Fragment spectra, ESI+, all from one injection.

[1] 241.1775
79.055/0.80 [C6H7+] 81.070/2.14 [C6H9+] 85.065/0.76 [C5H9O+] 87.081/10.05 [C5H11O+] 93.070/1.40 [C7H9+] 95.086/1.37 [C7H11+] 97.065/0.98 [C6H9O+] 99.045/0.71 107.086/2.27 [C8H11+] 109.065/2.51 109.102/1.05 [C8H13+] 111.081/3.03 [C7H11O+] 119.086/0.89 121.101/1.35 [C9H13+] 123.080/0.90 127.076/1.19 135.081/1.52 135.117/2.09 [C10H15+] 149.096/0.80 153.127/2.06 [C10H17O+] 155.070/3.88 157.101/0.69 159.117/0.72 163.075/0.94 181.087/0.64 181.122/11.67 195.101/0.66 195.117/1.40 199.112/1.08 205.122/0.78 209.061/1.78 213.128/1.13 223.112/1.07 223.150/0.77 223.170/1.01 241.178/100.00 [C12H26NaO3+ (precursor)]
Annotation: C12H26NaO3+; most likely C12H26O3 as [M+Na]+. No structure assigned. This ion alone may not settle the call. Observed at 9.4 min.

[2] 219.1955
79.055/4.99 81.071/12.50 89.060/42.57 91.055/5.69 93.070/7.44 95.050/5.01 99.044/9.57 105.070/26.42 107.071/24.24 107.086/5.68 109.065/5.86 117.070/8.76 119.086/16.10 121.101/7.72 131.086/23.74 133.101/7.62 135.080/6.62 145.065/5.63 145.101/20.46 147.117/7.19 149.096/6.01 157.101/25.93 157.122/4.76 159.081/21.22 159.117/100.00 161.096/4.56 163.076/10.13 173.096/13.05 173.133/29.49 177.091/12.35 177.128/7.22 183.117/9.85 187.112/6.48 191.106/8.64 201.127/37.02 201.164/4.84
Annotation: Ion formula C12H27O3+; adduct and structure open. A better scan would help confirm this. Much of the strong signal is not assigned to this ion. Observed at 9.5 min.

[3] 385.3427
79.055/6.22 [C6H7+] 81.071/8.58 [C6H9+] 95.086/8.92 [C7H11+] 105.070/7.19 [C8H9+] 116.071/76.86 [C5H10NO2+] 119.086/8.76 [C9H11+] 123.081/7.10 [C8H11O+] 133.102/8.74 [C10H13+] 145.101/7.86 [C11H13+] 147.081/6.39 [C10H11O+] 149.096/8.07 [C10H13O+] 151.076/5.82 [C9H11O2+] 157.102/8.82 [C12H13+] 159.081/8.24 [C11H11O+] 161.096/7.17 [C11H13O+] 171.117/7.31 [C13H15+] 173.096/6.88 183.117/6.55 [C14H15+] 187.112/6.54 [C13H15O+] 207.118/7.60 209.133/6.48 211.112/7.07 214.180/100.00 [C12H24NO2+] 215.107/6.29 225.128/6.42 237.127/6.26 243.138/6.45 251.143/6.02 307.170/7.52 325.182/6.75 325.322/6.74 [C20H41N2O+] 336.152/5.74 339.197/7.62 353.175/6.15 367.190/14.81 385.344/45.53 [C22H45N2O3+ (precursor)]
Annotation: C22H45N2O3+; most likely C22H44N2O3 as [M+H]+. No structure assigned. A better scan would help confirm this. Observed at 9.5 min.

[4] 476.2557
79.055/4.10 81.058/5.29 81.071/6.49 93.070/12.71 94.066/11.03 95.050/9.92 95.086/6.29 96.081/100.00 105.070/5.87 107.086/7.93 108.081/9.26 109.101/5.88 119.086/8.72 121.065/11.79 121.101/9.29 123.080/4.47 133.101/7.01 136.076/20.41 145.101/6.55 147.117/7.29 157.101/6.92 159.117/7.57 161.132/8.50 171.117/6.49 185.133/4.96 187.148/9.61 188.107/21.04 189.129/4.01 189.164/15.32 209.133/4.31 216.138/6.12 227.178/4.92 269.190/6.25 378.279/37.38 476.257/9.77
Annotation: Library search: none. Candidate ion formulas, none certain: C26H39NO5P+ 0.30. Precursor loses H3PO4 to 378.279. By mass alone: 171.117 C13H15+, 161.132 C12H17+, 159.117 C12H15+, 157.101 C12H13+, 147.117 C11H15+, 145.101 C11H13+, 136.076 C8H10NO+, 133.101 C10H13+, 121.101 C9H13+, 121.065 C8H9O+, 119.086 C9H11+, 109.101 C8H13+, 108.081 C7H10N+, 107.086 C8H11+, 105.070 C8H9+, 96.081 C6H10N+, 95.086 C7H11+, 95.050 C6H7O+, 94.066 C6H8N+, 93.070 C7H9+, 81.071 C6H9+. Often a marker: 136.076 (tyrosine immonium); isomers are possible. Observed at 9.5 min.

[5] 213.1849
79.055/14.86 [C6H7+] 81.071/69.29 [C6H9+] 83.086/20.89 [C6H11+] 85.065/12.07 [C5H9O+] 88.076/22.13 93.071/30.10 [C7H9+] 95.086/92.04 [C7H11+] 97.065/7.29 [C6H9O+] 97.102/10.55 [C7H13+] 99.081/14.55 [C6H11O+] 107.086/39.04 [C8H11+] 109.102/43.68 [C8H13+] 111.081/8.18 [C7H11O+] 113.097/7.20 [C7H13O+] 121.101/63.38 123.117/9.34 [C9H15+] 125.096/8.29 [C8H13O+] 129.071/8.43 135.117/35.50 [C10H15+] 137.133/14.18 [C10H17+] 139.076/9.48 143.071/8.58 143.086/9.33 149.096/7.10 149.133/8.60 [C11H17+] 153.091/8.95 157.102/21.13 167.086/8.77 171.080/9.96 171.117/18.93 177.164/37.30 [C13H21+] 185.096/13.68 185.133/13.61 195.080/9.97 195.118/12.67 213.184/100.00 [C13H25O2+ (precursor)]
Annotation: C13H25O2+; most likely C13H24O2 as [M+H]+. No structure assigned. Observed at 9.5 min.

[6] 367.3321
81.071/11.76 [C6H9+] 95.086/15.26 [C7H11+] 97.066/10.24 [C6H9O+] 105.071/10.31 [C8H9+] 107.086/17.58 [C8H11+] 109.102/15.50 [C8H13+] 119.086/15.82 [C9H11+] 121.102/15.56 [C9H13+] 123.117/10.09 [C9H15+] 133.101/14.55 [C10H13+] 135.081/16.54 [C9H11O+] 145.102/12.98 [C11H13+] 157.101/17.71 [C12H13+] 159.081/13.17 [C11H11O+] 159.117/18.54 [C12H15+] 163.112/10.11 [C11H15O+] 167.071/11.21 169.101/10.95 [C13H13+] 171.117/11.12 [C13H15+] 173.097/22.02 173.133/10.64 [C13H17+] 177.092/12.03 [C11H13O2+] 179.107/10.53 [C11H15O2+] 183.186/56.40 [C11H23N2+] 185.133/11.67 [C14H17+] 187.112/10.37 [C13H15O+] 197.133/13.65 [C15H17+] 205.123/10.58 215.107/11.94 229.123/14.72 271.170/10.26 275.129/11.63 289.181/12.19 317.175/14.78 349.322/38.82 [C22H41N2O+] 367.332/100.00 [C22H43N2O2+ (precursor)]
Annotation: Ion formula C22H43N2O2+; adduct and structure open. A better scan would help confirm this. Observed at 9.5 min.

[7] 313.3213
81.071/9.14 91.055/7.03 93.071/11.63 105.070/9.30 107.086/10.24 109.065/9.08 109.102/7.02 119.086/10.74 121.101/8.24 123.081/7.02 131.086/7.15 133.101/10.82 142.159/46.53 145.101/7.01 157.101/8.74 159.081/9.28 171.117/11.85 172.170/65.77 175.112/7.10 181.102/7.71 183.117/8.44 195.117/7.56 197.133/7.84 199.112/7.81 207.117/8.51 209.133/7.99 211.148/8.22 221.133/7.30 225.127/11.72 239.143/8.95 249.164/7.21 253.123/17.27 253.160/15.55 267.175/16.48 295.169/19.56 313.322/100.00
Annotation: C19H41N2O+; most likely C19H40N2O as [M+H]+. No structure assigned. Observed at 9.6 min.

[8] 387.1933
81.071/41.19 [C6H9+] 93.070/58.73 [C7H9+] 95.086/48.21 [C7H11+] 105.070/64.64 [C8H9+] 107.086/60.95 [C8H11+] 109.102/45.67 [C8H13+] 119.086/59.47 [C9H11+] 131.086/40.18 [C10H11+] 133.102/52.88 [C10H13+] 145.102/67.23 [C11H13+] 147.117/43.69 [C11H15+] 157.102/64.01 [C12H13+] 159.117/45.54 [C12H15+] 161.096/39.00 [C11H13O+] 171.117/44.41 [C13H15+] 173.096/47.73 173.133/39.21 [C13H17+] 175.015/57.73 [C8H8KO2+] 177.128/38.23 [C12H17O+] 195.117/50.37 [C15H15+] 197.133/47.12 [C15H17+] 209.133/38.50 [C16H17+] 221.133/40.42 223.149/40.69 253.122/42.30 [C12H22KO3+] 267.139/58.63 281.191/41.77 [C20H25O+] 309.149/42.74 309.186/40.08 323.201/53.77 327.159/50.84 331.130/96.99 341.212/74.46 355.152/47.31 355.193/45.73 369.207/100.00
Annotation: Tentative composition C21H32KO4+. A better scan would help confirm this. Observed at 9.6 min.

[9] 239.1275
81.071/12.62 [C6H9+] 83.086/8.69 [C6H11+] 91.055/7.71 [C7H7+] 93.071/7.85 [C7H9+] 95.086/15.47 [C7H11+] 105.070/9.74 [C8H9+] 107.086/11.72 [C8H11+] 109.065/6.82 [C7H9O+] 109.101/28.59 [C8H13+] 113.060/11.81 [C6H9O2+] 119.086/14.53 [C9H11+] 121.102/11.84 [C9H13+] 123.081/14.56 [C8H11O+] 123.117/7.24 [C9H15+] 133.102/13.64 [C10H13+] 137.060/11.25 [C8H9O2+] 137.096/35.42 [C9H13O+] 147.080/6.57 [C10H11O+] 147.117/9.31 [C11H15+] 151.076/6.52 [C9H11O2+] 151.112/8.97 [C10H15O+] 161.096/9.80 [C11H13O+] 161.133/12.29 [C12H17+] 163.075/7.51 [C10H11O2+] 165.055/9.27 [C9H9O3+] 165.091/100.00 [C10H13O2+] 175.112/9.61 [C12H15O+] 179.085/7.10 179.107/20.85 [C11H15O2+] 179.143/9.45 193.123/18.88 [C12H17O2+] 207.102/18.82 [C12H15O3+] 207.138/9.78 221.116/30.91 221.154/7.53 239.128/17.19 [C13H19O4+ (precursor)]
Annotation: C13H19O4+; most likely C13H18O4 as [M+H]+. No structure assigned. Observed at 9.6 min.

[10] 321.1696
81.071/26.00 [C6H9+] 83.050/38.67 [C5H7O+] 93.070/27.61 [C7H9+] 95.086/37.55 [C7H11+] 105.070/27.29 [C8H9+] 107.086/40.80 [C8H11+] 109.101/47.46 [C8H13+] 119.086/46.53 [C9H11+] 121.102/31.74 [C9H13+] 123.081/29.59 [C8H11O+] 133.101/55.86 [C10H13+] 135.081/27.47 [C9H11O+] 145.102/37.89 [C11H13+] 147.117/32.76 [C11H15+] 157.101/30.54 [C12H13+] 159.117/40.50 [C12H15+] 161.096/31.88 [C11H13O+] 171.117/27.17 [C13H15+] 173.133/40.77 [C13H17+] 175.112/29.44 [C12H15O+] 187.112/32.67 [C13H15O+] 201.128/39.92 [C14H17O+] 215.143/33.06 [C15H19O+] 229.122/34.62 [C15H17O2+] 243.138/48.61 [C16H19O2+] 257.155/26.25 [C17H21O2+] 257.189/26.66 261.148/37.23 [C16H21O3+] 275.165/25.78 [C17H23O3+] 275.198/28.39 285.148/28.88 [C18H21O3+] 285.185/33.37 289.143/31.74 303.160/73.24 [C18H23O4+] 303.195/58.84 321.169/100.00 [C18H25O5+ (precursor)]
Annotation: C18H25O5+; most likely C18H24O5 as [M+H]+. No structure assigned. Observed at 9.6 min.

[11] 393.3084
81.070/4.94 [C6H9+] 95.086/4.60 [C7H11+] 105.070/4.97 [C8H9+] 107.086/5.07 [C8H11+] 109.065/5.53 [C7H9O+] 109.102/4.90 [C8H13+] 111.081/3.91 [C7H11O+] 119.086/7.43 [C9H11+] 121.101/5.21 [C9H13+] 126.053/48.68 [C4H9NNaO2+] 133.101/6.49 [C10H13+] 143.086/4.91 [C11H11+] 145.101/5.55 [C11H13+] 147.117/4.38 [C11H15+] 157.101/5.34 [C12H13+] 159.117/6.28 [C12H15+] 165.091/3.91 [C10H13O2+] 171.117/4.95 [C13H15+] 173.096/3.94 173.133/3.98 [C13H17+] 199.112/3.92 203.107/4.08 213.128/5.02 227.107/4.50 227.143/5.09 241.123/4.78 255.138/5.01 268.264/25.59 [C17H34NO+] 269.153/4.05 273.148/4.91 290.245/45.90 [C17H33NNaO+] 301.143/6.92 315.159/5.28 335.303/64.26 [C19H40N2NaO+] 361.165/4.53 393.309/100.00 [C21H42N2NaO3+ (precursor)]
Annotation: Tentatively Myristamidopropyl betaine, CCCCCCCCCCCCCC(=O)NCCC[N+](C)(C)CC(=O)[O-] or a related isomer (C21H42N2O3, [M+Na]+). Observed at 9.6 min.
Structure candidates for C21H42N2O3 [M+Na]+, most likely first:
  64% Myristamidopropyl betaine, CCCCCCCCCCCCCC(=O)NCCC[N+](C)(C)CC(=O)[O-]
  36% none of these

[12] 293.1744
95.086/8.82 [C7H11+] 105.070/9.65 [C8H9+] 107.086/8.39 [C8H11+] 109.101/9.06 [C8H13+] 111.044/7.80 [C6H7O2+] 117.055/13.57 [C5H9O3+] 119.086/7.98 [C9H11+] 121.101/8.84 [C9H13+] 125.060/8.03 [C7H9O2+] 133.101/8.41 [C10H13+] 145.101/10.40 [C11H13+] 147.117/7.97 [C11H15+] 149.097/11.56 [C10H13O+] 153.055/14.12 [C8H9O3+] 159.117/12.46 [C12H15+] 163.112/10.72 [C11H15O+] 173.096/10.00 173.132/9.43 [C13H17+] 177.092/8.91 [C11H13O2+] 181.050/29.91 [C9H9O4+] 187.112/8.08 [C13H15O+] 187.148/9.62 [C14H19+] 191.107/28.64 [C12H15O2+] 192.138/15.09 209.117/71.53 [C12H17O3+] 215.143/7.84 [C15H19O+] 219.101/13.16 [C13H15O3+] 233.116/8.86 233.154/9.69 [C15H21O2+] 237.112/100.00 [C13H17O4+] 247.169/11.29 [C16H23O2+] 248.201/40.89 261.149/7.95 [C16H21O3+] 275.165/14.43 [C17H23O3+] 275.201/11.32 293.176/16.55 [C17H25O4+ (precursor)]
Annotation: C17H25O4+; most likely C17H24O4 as [M+H]+. No structure assigned. Observed at 9.6 min.

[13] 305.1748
81.070/22.29 [C6H9+] 93.070/30.25 [C7H9+] 95.086/100.00 [C7H11+] 105.070/63.87 [C8H9+] 106.074/28.98 107.086/27.59 [C8H11+] 109.101/26.10 [C8H13+] 119.086/28.96 [C9H11+] 121.102/31.30 [C9H13+] 133.102/31.01 [C10H13+] 135.080/20.67 [C9H11O+] 143.085/24.77 [C11H11+] 145.101/27.34 [C11H13+] 157.102/34.08 [C12H13+] 157.123/33.79 [C9H17O2+] 159.117/40.19 [C12H15+] 161.096/21.28 [C11H13O+] 171.117/30.88 [C13H15+] 173.133/32.91 [C13H17+] 184.105/20.18 185.097/20.79 [C13H13O+] 185.133/39.31 [C14H17+] 199.148/35.69 [C15H19+] 203.106/27.73 [C13H15O2+] 213.128/24.94 [C15H17O+] 227.143/27.98 231.103/20.89 [C14H15O3+] 231.138/24.46 [C15H19O2+] 241.158/20.54 [C17H21O+] 245.117/30.76 [C15H17O3+] 245.154/40.41 [C16H21O2+] 259.170/35.57 [C17H23O2+] 273.149/26.00 [C17H21O3+] 287.164/58.30 [C18H23O3+] 287.200/38.94 305.175/73.44 [C18H25O4+ (precursor)]
Annotation: Likely C=C1CCC(C2CC(=O)OC2=O)C(=O)CCC2C1CC2(C)C (C18H24O4, [M+H]+). Observed at 9.7 min.
Structure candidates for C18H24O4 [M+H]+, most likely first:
  75% C=C1CCC(C2CC(=O)OC2=O)C(=O)CCC2C1CC2(C)C
  3% C=C1CC23CC1CCC2C1(CC)OC(=O)C(C)C1C3C(=O)O
  22% none of these

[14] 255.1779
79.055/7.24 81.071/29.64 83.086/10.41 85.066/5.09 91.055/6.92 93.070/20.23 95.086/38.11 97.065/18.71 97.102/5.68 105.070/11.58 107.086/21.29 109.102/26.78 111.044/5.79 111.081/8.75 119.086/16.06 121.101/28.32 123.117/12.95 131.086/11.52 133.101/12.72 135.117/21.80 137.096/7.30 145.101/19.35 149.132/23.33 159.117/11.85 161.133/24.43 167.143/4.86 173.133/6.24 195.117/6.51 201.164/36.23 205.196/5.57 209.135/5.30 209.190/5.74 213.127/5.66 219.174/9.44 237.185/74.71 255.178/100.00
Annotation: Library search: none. No confident formula. By mass alone: 149.132 C11H17+, 135.117 C10H15+, 123.117 C9H15+, 121.101 C9H13+, 111.081 C7H11O+, 109.102 C8H13+, 107.086 C8H11+, 97.102 C7H13+, 97.065 C6H9O+, 95.086 C7H11+, 93.070 C7H9+, 85.066 C5H9O+, 83.086 C6H11+, 81.071 C6H9+, 79.055 C6H7+. Observed at 9.7 min.

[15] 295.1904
81.070/10.41 [C6H9+] 83.086/23.34 [C6H11+] 85.029/81.84 [C4H5O2+] 95.086/13.82 [C7H11+] 101.024/42.65 [C4H5O3+] 105.070/9.29 [C8H9+] 107.086/12.40 [C8H11+] 109.065/7.92 [C7H9O+] 109.102/13.07 [C8H13+] 119.086/14.97 [C9H11+] 121.102/18.24 [C9H13+] 123.081/11.51 [C8H11O+] 133.101/27.42 [C10H13+] 137.060/13.38 [C8H9O2+] 137.096/8.16 [C9H13O+] 139.112/23.72 [C9H15O+] 145.101/7.91 [C11H13+] 147.117/13.37 [C11H15+] 151.112/9.14 [C10H15O+] 157.102/10.90 [C12H13+] 159.117/10.68 [C12H15+] 161.096/19.74 [C11H13O+] 161.133/8.11 [C12H17+] 165.055/15.64 [C9H9O3+] 171.117/7.84 175.112/44.58 [C12H15O+] 179.106/17.19 [C11H15O2+] 189.128/7.73 [C13H17O+] 193.122/49.00 [C12H17O2+] 203.107/23.86 221.117/100.00 [C13H17O3+] 221.134/35.23 239.128/32.30 [C13H19O4+] 249.185/13.21 [C16H25O2+] 277.180/14.07 [C17H25O3+] 295.192/27.32 [C17H27O4+ (precursor)]
Annotation: C17H27O4+; most likely C17H26O4 as [M+H]+. No structure assigned. Observed at 9.7 min.

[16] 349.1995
95.086/12.04 [C7H11+] 105.070/12.30 [C8H9+] 107.086/13.85 [C8H11+] 109.065/10.96 [C7H9O+] 109.102/11.65 [C8H13+] 119.086/14.20 [C9H11+] 121.102/12.30 [C9H13+] 123.081/11.30 [C8H11O+] 133.102/16.50 [C10H13+] 135.081/11.02 [C9H11O+] 143.086/14.09 [C11H11+] 145.101/14.11 [C11H13+] 157.102/13.70 [C12H13+] 159.117/16.83 [C12H15+] 171.117/10.67 [C13H15+] 173.097/11.35 183.117/13.35 [C14H15+] 185.133/10.61 [C14H17+] 187.111/12.66 [C13H15O+] 201.128/15.12 [C14H17O+] 211.111/11.65 211.148/12.52 [C16H19+] 215.106/11.56 225.165/11.13 [C17H21+] 229.123/20.09 [C15H17O2+] 239.143/11.05 [C17H19O+] 257.116/13.64 257.154/12.41 [C17H21O2+] 271.170/20.12 [C18H23O2+] 285.186/17.31 [C19H25O2+] 289.183/11.89 313.181/16.26 [C20H25O3+] 317.139/10.99 317.176/16.92 [C19H25O4+] 331.191/19.87 [C20H27O4+] 349.200/100.00 [C20H29O5+ (precursor)]
Annotation: C20H29O5+; most likely C20H28O5 as [M+H]+. No structure assigned. A better scan would help confirm this. Observed at 9.8 min.

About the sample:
Source given for the study: environmental samples
MS platform: Q Exactive
Preparation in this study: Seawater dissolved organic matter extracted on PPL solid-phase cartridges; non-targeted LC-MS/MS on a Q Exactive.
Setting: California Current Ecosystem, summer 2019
Extract: PPL solid-phase extraction
Material: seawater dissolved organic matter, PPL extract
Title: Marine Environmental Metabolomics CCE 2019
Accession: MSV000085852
